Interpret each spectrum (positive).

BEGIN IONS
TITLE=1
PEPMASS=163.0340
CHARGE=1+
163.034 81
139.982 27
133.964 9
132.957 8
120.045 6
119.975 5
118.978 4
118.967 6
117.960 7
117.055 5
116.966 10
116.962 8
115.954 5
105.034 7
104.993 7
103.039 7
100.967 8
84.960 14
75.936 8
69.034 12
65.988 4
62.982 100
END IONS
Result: Likely inorganic or metal-containing ion. It comes off at 29 s.

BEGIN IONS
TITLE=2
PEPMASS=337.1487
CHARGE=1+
144.110 9
143.106 100 C8H15O2+
126.099 5
125.096 83 C8H13O+
107.086 5 C8H11+
97.102 40 C7H13+
83.086 13 C6H11+
82.945 5
81.070 5 C6H9+
80.948 7
55.055 6 C4H7+
END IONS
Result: C14H25O9+; most likely C14H24O9 as [M+H]+. No structure assigned. It comes off at 133 s.

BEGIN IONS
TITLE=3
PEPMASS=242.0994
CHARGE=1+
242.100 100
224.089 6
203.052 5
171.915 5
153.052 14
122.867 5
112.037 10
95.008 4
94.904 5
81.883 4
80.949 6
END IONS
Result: [M+Na]+ of C9H17NO5; best candidate, uncertain: pantothenic acid, CC(C)(CO)C(O)C(=O)NCCC(=O)O. It comes off at 33 s.

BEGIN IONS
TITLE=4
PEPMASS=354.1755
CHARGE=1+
319.138 30 C14H23O8+ (loss of H2O + NH3)
302.131 10
301.128 38 C14H21O7+ (loss of 2 H2O + NH3)
293.988 5
149.096 5 C10H13O+
144.110 7
143.107 64 C8H15O2+
141.018 18 C6H5O4+
138.859 5
126.099 11
125.096 100 C8H13O+
107.086 8 C8H11+
97.101 23 C7H13+
97.029 6 C5H5O2+
95.086 6 C7H11+
90.977 8
85.029 23 C4H5O2+
82.945 7
81.070 5 C6H9+
80.948 9
69.034 7 C4H5O+
55.055 10 C4H7+
END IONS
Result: Best ion formula, uncertain: C14H28NO9+. It comes off at 125 s.

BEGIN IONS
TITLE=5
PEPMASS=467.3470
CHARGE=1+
433.315 5
432.309 12
415.302 32
414.299 100 C26H40NO3+ (loss of 2 H2O + NH3)
340.271 5
339.267 23 C24H35O+
321.256 14
215.179 9 C16H23+
201.163 16 C15H21+
189.163 9 C14H21+
175.148 9 C13H19+
161.132 10 C12H17+
159.116 4 C12H15+
158.081 18 C7H12NO3+
149.132 5 C11H17+
147.117 8 C11H15+
145.101 4 C11H13+
135.117 9 C10H15+
128.953 9
95.086 4 C7H11+
90.977 5
76.040 21 C2H6NO2+
END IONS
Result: [M+NH4]+ of C26H43NO5; probably Glycoursodeoxycholic acid, CC(CCC(=O)NCC(=O)O)C1CCC2C3C(O)CC4CC(O)CCC4(C)C3CCC12C or a near isomer. Likely class: Steroids and steroid derivatives. It comes off at 260 s.

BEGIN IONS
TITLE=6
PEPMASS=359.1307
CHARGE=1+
341.180 7
193.861 5
184.103 9
183.099 100 C8H16NaO3+
177.112 5 C8H17O4+
164.921 6
163.075 10 C10H11O2+
147.065 6 C6H11O4+
133.086 18 C6H13O3+
131.070 6 C6H11O3+
105.034 5 C7H5O+
103.039 49 C4H7O3+
99.010 4
90.977 7
89.060 32 C4H9O2+
87.044 15 C4H7O2+
80.948 6
END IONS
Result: C14H24NaO9+; most likely C14H24O9 as [M+Na]+. No structure assigned. Another ion of the same compound would help confirm this. It comes off at 133 s.

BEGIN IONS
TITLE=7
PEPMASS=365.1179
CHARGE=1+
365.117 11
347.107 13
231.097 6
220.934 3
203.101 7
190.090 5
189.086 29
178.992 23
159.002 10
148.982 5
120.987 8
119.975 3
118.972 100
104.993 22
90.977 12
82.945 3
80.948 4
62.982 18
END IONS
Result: Losses from the precursor: H2O to 347.107, C6H8O6 to 189.086. No confident formula. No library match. It comes off at 212 s.

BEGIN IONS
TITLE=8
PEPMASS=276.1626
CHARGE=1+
257.267 78
253.022 13
231.251 17
228.159 16 C12H22NO3+ (loss of CH4S)
218.831 14
183.236 11
171.138 19 C10H19O2+
157.049 13
150.058 100 C5H12NO2S+
133.032 35 C5H9O2S+
123.117 12 C9H15+
106.086 39 C4H12NO2+
106.049 12
104.053 95 C4H10NS+
90.977 64
89.079 17
88.076 61 C4H10NO+
82.945 27
80.948 26
70.066 25 C4H8N+
57.071 35 C4H9+
56.050 21 C3H6N+
END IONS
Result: [M+H]+ of C13H25NO3S; probably Met-C8:0, CCCCCCCC(=O)NC(CCSC)C(=O)O or a near isomer. It comes off at 257 s.
Structure candidates for C13H25NO3S [M+H]+, most likely first: Met-C8:0, CCCCCCCC(=O)NC(CCSC)C(=O)O: 44%; something else: 56%

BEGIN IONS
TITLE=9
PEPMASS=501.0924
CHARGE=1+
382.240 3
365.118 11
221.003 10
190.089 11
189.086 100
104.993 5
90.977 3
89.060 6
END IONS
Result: Fragments with one fitting formula: 89.060 C4H9O2+. No confident formula. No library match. It comes off at 215 s.

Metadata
Source: Homo sapiens
MS platform: Q Exactive
Material: blood plasma
Study: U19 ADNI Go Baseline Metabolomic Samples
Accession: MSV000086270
